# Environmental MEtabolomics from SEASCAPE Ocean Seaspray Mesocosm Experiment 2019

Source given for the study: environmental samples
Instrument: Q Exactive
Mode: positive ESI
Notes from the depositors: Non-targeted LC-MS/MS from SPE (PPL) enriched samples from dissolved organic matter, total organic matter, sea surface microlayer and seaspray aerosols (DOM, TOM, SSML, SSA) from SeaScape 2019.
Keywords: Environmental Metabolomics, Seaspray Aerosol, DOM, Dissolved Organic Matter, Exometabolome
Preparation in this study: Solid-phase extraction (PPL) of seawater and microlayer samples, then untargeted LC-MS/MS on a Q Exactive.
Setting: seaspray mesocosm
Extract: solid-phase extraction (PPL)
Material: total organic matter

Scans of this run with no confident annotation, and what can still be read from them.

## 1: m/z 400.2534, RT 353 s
117.054 / 100.00 [C5H9O3+]
89.060 / 26.95 [C4H9O2+]
133.086 / 21.01 [C6H13O3+]
400.254 / 18.03 [precursor]
59.049 / 6.34 [C3H7O+]
161.081 / 5.37 [C7H13O4+]
70.065 / 4.67
118.058 / 4.27
122.072 / 3.91
87.044 / 3.48
123.080 / 3.46
103.039 / 3.44
177.112 / 3.11
ID: C17H38NO9+; most likely C17H34O9 as [M+NH4]+. No structure assigned. Likely class: Carboxylic acids and derivatives. Confidence 0.85.
Possible structures for C17H34O9 [M+NH4]+ (probability): CCOCCOCCOCCOCCOCCOCCOCC(=O)OC: 50% | CCOC(=O)CCOCCOCCOCCOCCOCCOCCO: 14% | something else: 36%

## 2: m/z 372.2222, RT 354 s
117.054 / 100.00 [C5H9O3+]
89.059 / 27.05 [C4H9O2+ (piece *CCOCCO)]
133.086 / 17.11 [C6H13O3+ (piece *CCOCCOCCO)]
59.049 / 5.85 [C3H7O+]
372.223 / 5.43 [precursor]
161.081 / 4.97 [C7H13O4+]
ID: Likely COC(=O)COCCOCCOCCOCCOCCOCCO (C15H30O9, [M+NH4]+). Likely class: Carboxylic acids and derivatives. Confidence 0.73.
Possible structures for C15H30O9 [M+NH4]+ (probability): COC(=O)COCCOCCOCCOCCOCCOCCO: 73% | O=C(O)CCOCCOCCOCCOCCOCCOCCO: 5% | something else: 22%

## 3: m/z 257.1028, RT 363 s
257.104 / 100.00 [precursor]
186.103 / 28.37 [C11H12N3+]
214.098 / 26.88 [C12H12N3O+]
239.147 / 1.43
175.087 / 1.34 [C10H11N2O+]
ID: Likely Lumiflavin, Cc1cc2nc3c(O)nc(=O)nc-3n(C)c2cc1C (C13H12N4O2, [M+H]+). Likely class: Pteridines and derivatives. Confidence 0.80.
Possible structures for C13H12N4O2 [M+H]+ (probability): Lumiflavin, Cc1cc2nc3c(O)nc(=O)nc-3n(C)c2cc1C: 80% | something else: 20%

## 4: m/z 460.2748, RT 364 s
117.054 / 100.00 [C5H9O3+]
89.059 / 32.06 [C4H9O2+ (piece *CCOCCO)]
133.086 / 18.33 [C6H13O3+ (piece *CCOCCOCCO)]
59.049 / 8.47 [C3H7O+]
161.081 / 5.58 [C7H13O4+]
87.044 / 4.43 [C4H7O2+]
122.071 / 3.37
ID: Likely COC(=O)COCCOCCOCCOCCOCCOCCOCCOCCO (C19H38O11, [M+NH4]+). Likely class: Carboxylic acids and derivatives. Confidence 0.73.
Possible structures for C19H38O11 [M+NH4]+ (probability): COC(=O)COCCOCCOCCOCCOCCOCCOCCOCCO: 73% | O=C(O)CCOCCOCCOCCOCCOCCOCCOCCOCCO: 5% | something else: 22%

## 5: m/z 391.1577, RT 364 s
391.156 / 100.00 [precursor]
333.152 / 40.45 [C13H26NaO8+]
319.172 / 5.19 [C13H28NaO7+]
149.023 / 2.01 [C8H5O3+]
331.131 / 1.30
ID: C15H28NaO10+; most likely C15H28O10 as [M+Na]+. No structure assigned. This scan alone may not settle the call. Confidence 0.90.
Possible structures for C15H28O10 [M+Na]+ (probability): COC(=O)COCCOCCOCCOCCOCCOCC(=O)O: 39% | something else: 61%

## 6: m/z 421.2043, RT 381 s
421.203 / 100.00 [precursor]
377.177 / 0.82 [C15H30NaO9+]
359.170 / 0.68
347.160 / 0.64
389.177 / 0.51 [C16H30NaO9+]
ID: [M+Na]+ of C17H34O10; best candidate, uncertain: COC(=O)COCCOCCOCCOCCOCCOCCOCCO. Likely class: Carboxylic acids and derivatives. This ion alone may not settle the call. Confidence 0.65.

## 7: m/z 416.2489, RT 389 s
117.054 / 100.00 [C5H9O3+]
89.059 / 27.76 [C4H9O2+ (piece *CCOCCO)]
133.086 / 18.63 [C6H13O3+ (piece *CCOCCOCCO)]
416.245 / 9.96 [precursor]
59.049 / 7.64 [C3H7O+]
161.081 / 5.26 [C7H13O4+]
87.044 / 3.03
ID: Likely COC(=O)COCCOCCOCCOCCOCCOCCOCCO (C17H34O10, [M+NH4]+). Likely class: Carboxylic acids and derivatives. Confidence 0.70.
Possible structures for C17H34O10 [M+NH4]+ (probability): COC(=O)COCCOCCOCCOCCOCCOCCOCCO: 70% | O=C(O)CCOCCOCCOCCOCCOCCOCCOCCO: 4% | something else: 26%

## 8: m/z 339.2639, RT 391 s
141.091 / 100.00 [C8H13O2+]
143.118 / 76.95 [C7H15N2O+]
114.091 / 39.65 [C6H12NO+]
109.065 / 35.94 [C7H9O+]
131.118 / 30.66 [C6H15N2O+]
271.202 / 28.39 [C14H27N2O3+]
81.070 / 25.20 [C6H9+]
99.080 / 18.48 [C6H11O+]
84.081 / 15.81 [C5H10N+]
339.264 / 10.41 [precursor]
142.094 / 5.85
69.070 / 4.69 [C5H9+]
144.121 / 4.20
199.180 / 4.00 [C11H23N2O+]
ID: C19H35N2O3+; most likely C19H34N2O3 as [M+H]+. No structure assigned. Confidence 0.85.

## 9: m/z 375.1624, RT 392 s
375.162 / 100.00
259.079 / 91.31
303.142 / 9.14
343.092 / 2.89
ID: Tentative formulas, best first: C21H27O4S+, score 0.32; C15H28NaO9+, score 0.17. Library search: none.

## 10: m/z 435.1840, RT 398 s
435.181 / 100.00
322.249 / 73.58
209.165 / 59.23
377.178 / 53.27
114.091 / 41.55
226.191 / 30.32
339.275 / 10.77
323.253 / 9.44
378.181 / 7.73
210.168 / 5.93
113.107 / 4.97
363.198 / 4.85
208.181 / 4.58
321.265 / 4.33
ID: Low-mass fragments fit 114.091 C6H12NO+, 113.107 C6H13N2+. No confident formula. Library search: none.

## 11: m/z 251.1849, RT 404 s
59.049 / 100.00 [C3H7O+]
117.091 / 16.02 [C6H13O2+]
147.080 / 10.49
149.023 / 10.35
205.121 / 9.33
193.013 / 9.11
191.105 / 9.00
233.116 / 8.56
191.070 / 8.42
177.047 / 7.98
163.076 / 7.92
205.100 / 6.77
223.112 / 6.54
177.090 / 6.06
ID: [M+H]+ of C12H26O5; best candidate, uncertain: Tetrapropylene glycol, CC(O)COC(C)COC(C)COC(C)CO. Likely class: Organooxygen compounds. Confidence 0.68.
Possible structures for C12H26O5 [M+H]+ (probability): Tetrapropylene glycol, CC(O)COC(C)COC(C)COC(C)CO: 68% | something else: 32%

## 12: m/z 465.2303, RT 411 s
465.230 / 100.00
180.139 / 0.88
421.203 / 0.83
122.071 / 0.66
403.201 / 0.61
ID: Composition C19H38NaO11+; not identified further. This ion alone may not settle the call.

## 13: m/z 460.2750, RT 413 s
117.055 / 100.00 [C5H9O3+]
89.060 / 30.00 [C4H9O2+ (piece *CCOCCO)]
133.086 / 17.64 [C6H13O3+ (piece *CCOCCOCCO)]
59.049 / 7.23 [C3H7O+]
161.081 / 4.75 [C7H13O4+]
460.276 / 3.85 [precursor]
87.044 / 3.54
ID: Likely COC(=O)COCCOCCOCCOCCOCCOCCOCCOCCO (C19H38O11, [M+NH4]+). Likely class: Carboxylic acids and derivatives. Confidence 0.73.
Possible structures for C19H38O11 [M+NH4]+ (probability): COC(=O)COCCOCCOCCOCCOCCOCCOCCOCCO: 73% | O=C(O)CCOCCOCCOCCOCCOCCOCCOCCOCCO: 5% | something else: 22%

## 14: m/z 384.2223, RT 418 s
117.054 / 100.00 [C5H9O3+]
185.165 / 48.97
101.060 / 14.21 [C5H9O2+]
384.220 / 12.08 [precursor]
131.071 / 9.57 [C6H11O3+]
59.049 / 8.39 [C3H7O+]
161.097 / 7.79 [C11H13O+]
151.075 / 7.78 [C9H11O2+]
123.080 / 6.35 [C8H11O+]
366.159 / 5.75
323.069 / 5.29
73.065 / 5.19 [C4H9O+]
89.060 / 4.86 [C4H9O2+]
203.107 / 4.84 [C13H15O2+]
ID: C16H34NO9+; most likely C16H30O9 as [M+NH4]+. No structure assigned. This scan alone may not settle the call. Confidence 0.77.
Possible structures for C16H30O9 [M+NH4]+ (probability): CCOC(=O)CCOCCOCCOCCOCCOCC(=O)OC: 10% | something else: 90%

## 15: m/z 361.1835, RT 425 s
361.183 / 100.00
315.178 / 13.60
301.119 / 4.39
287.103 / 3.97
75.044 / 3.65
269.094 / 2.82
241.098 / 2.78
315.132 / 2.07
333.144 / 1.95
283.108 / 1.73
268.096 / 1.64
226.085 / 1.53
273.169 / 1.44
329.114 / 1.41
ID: C15H30NaO8+; most likely C15H30O8 as [M+Na]+. No structure assigned.
